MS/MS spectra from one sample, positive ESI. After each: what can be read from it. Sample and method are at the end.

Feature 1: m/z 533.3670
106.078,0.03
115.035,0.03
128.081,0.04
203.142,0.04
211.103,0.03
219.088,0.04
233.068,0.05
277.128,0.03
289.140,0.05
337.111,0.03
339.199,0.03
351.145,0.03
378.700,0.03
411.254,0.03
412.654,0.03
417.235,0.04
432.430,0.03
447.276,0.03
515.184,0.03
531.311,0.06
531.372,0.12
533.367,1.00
Unassigned. Retention time: 345 s.

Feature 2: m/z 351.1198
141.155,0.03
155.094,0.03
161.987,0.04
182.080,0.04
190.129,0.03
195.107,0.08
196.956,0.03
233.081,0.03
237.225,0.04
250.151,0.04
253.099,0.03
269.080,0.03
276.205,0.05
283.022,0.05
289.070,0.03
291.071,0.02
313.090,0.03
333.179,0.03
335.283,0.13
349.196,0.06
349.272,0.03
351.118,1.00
Tentative composition C19H20NaO5+. This ion alone may not settle the call. Retention time: 347 s.

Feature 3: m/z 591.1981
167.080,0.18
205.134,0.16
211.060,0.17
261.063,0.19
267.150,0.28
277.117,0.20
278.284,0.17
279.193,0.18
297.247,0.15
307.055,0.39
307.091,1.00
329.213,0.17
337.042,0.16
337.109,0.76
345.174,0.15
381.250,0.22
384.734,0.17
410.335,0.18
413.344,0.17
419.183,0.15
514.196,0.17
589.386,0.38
Ion formula C34H32NaO8+; adduct and structure open. A better scan would help confirm this. Retention time: 352 s.

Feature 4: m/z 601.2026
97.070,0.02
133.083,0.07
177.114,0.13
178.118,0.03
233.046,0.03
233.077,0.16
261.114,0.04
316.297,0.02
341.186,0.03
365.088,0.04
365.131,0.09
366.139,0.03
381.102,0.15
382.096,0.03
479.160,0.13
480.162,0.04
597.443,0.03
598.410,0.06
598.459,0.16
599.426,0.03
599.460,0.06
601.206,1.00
Tentative composition C32H34NaO10+. This ion alone may not settle the call. Retention time: 394 s.

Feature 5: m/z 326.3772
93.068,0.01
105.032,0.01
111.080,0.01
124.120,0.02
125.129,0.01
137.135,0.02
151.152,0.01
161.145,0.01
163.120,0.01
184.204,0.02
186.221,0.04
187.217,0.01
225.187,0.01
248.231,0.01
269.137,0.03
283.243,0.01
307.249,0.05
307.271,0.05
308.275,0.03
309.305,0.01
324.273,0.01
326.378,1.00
Tentative composition C22H48N+. Retention time: 416 s.

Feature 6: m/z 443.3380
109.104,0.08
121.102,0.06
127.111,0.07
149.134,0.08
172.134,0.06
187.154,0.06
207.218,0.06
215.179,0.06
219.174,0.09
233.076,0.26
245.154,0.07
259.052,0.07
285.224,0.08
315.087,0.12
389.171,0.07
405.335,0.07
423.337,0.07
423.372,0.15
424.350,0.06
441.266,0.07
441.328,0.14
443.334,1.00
Small ions: 149.134 C11H17+, 121.102 C9H13+. Retention time: 451 s.

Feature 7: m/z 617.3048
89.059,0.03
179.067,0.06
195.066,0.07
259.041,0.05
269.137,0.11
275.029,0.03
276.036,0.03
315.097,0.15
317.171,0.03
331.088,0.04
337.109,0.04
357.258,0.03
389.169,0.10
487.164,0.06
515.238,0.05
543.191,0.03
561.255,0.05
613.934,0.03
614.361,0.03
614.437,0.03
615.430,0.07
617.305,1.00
Small ions: 89.059 C4H9O2+. Commonly read as 89.059 (polyethylene glycol unit), though other structures fit. Retention time: 456 s.

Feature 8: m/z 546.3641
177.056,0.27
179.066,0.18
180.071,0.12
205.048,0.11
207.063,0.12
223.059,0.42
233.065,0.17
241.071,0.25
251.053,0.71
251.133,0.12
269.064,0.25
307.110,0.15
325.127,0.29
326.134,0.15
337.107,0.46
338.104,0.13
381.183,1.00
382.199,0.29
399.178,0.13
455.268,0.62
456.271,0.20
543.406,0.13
Tentative composition C28H52NO9+. This ion alone may not settle the call. Some main peaks are unassigned, so the spectrum may be mixed. Retention time: 458 s.

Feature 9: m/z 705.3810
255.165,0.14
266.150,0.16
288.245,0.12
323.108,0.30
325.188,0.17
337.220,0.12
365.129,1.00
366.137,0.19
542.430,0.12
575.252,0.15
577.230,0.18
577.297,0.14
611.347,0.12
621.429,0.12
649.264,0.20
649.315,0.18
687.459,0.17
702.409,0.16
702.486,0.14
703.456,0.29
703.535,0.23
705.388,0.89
Tentative formulas, best first: C38H57O12+ (62% of fragment height). Retention time: 469 s.

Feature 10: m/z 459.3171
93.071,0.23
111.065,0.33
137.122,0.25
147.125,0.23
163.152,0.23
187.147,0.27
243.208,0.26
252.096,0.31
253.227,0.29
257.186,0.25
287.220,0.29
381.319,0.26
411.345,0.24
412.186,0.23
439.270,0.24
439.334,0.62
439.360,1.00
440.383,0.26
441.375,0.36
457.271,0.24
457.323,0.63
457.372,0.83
Small ions: 147.125 C5H15N4O+, 93.071 C7H9+. Retention time: 487 s.

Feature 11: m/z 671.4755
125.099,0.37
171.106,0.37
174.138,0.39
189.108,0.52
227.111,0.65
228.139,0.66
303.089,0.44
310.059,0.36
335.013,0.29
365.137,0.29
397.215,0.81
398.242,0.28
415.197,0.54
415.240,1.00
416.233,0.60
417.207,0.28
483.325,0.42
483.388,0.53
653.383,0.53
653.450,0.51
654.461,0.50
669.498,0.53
Tentative composition C37H67O10+. A better scan would help confirm this. Some main peaks are unassigned, so the spectrum may be mixed. Retention time: 492 s.

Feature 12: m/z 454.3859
156.115,0.06
162.090,0.06 C10H12NO+
179.109,0.06
196.098,0.07 C10H14NO3+
196.133,0.22 C11H18NO2+
197.118,0.07 C11H17O3+
199.074,0.06
217.200,0.05
219.140,0.06 C14H19O2+
267.252,0.05
282.285,0.07
388.357,0.06 C26H46NO+ loss of CH6O3
406.358,0.15
418.352,0.07
436.250,0.08
436.378,1.00 C27H50NO3+ loss of H2O
437.299,0.06
437.336,0.06
437.392,0.21
439.354,0.06
452.339,0.05
454.391,0.94 C27H52NO4+ precursor
Ion formula C27H52NO4+; adduct and structure open. A better scan would help confirm this. Retention time: 514 s.

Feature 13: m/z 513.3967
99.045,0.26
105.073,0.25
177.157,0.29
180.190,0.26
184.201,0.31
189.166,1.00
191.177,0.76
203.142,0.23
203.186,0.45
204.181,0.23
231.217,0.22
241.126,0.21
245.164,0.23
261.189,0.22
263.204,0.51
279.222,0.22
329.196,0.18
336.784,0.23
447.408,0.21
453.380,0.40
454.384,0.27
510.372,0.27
Ion formula C33H53O4+; adduct and structure open. A better scan would help confirm this. Some main peaks are unassigned, so the spectrum may be mixed. Retention time: 539 s.

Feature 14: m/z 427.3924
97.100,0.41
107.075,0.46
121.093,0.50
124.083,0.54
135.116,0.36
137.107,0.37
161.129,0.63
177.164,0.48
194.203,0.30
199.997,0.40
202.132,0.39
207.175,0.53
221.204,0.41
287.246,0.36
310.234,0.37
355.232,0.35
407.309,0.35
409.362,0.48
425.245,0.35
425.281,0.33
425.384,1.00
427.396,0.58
Ion formula C30H51O+; adduct and structure open. A better scan would help confirm this. Some main peaks are unassigned, so the spectrum may be mixed. Retention time: 555 s.

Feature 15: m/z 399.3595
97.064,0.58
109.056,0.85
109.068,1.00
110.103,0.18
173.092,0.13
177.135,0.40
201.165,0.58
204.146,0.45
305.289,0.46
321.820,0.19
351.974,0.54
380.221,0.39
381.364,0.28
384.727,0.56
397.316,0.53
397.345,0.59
Tentative composition C28H47O+. This spectrum alone may not be enough to confirm it. Retention time: 576 s.

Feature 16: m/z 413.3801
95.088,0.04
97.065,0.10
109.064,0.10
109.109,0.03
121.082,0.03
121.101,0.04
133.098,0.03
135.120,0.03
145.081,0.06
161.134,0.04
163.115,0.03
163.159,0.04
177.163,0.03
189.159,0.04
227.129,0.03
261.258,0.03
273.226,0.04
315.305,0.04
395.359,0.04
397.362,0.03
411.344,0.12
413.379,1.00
Tentative composition C29H49O+. A better scan would help confirm this. Retention time: 589 s.

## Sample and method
Organism or sample type: Homo sapiens
Acquired on: maXis
Method: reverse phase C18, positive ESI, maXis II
Extract: 80% methanol
Clinical group: deceased
Treatment: decomposition of donor body outdoors
Material: skin swab
Study: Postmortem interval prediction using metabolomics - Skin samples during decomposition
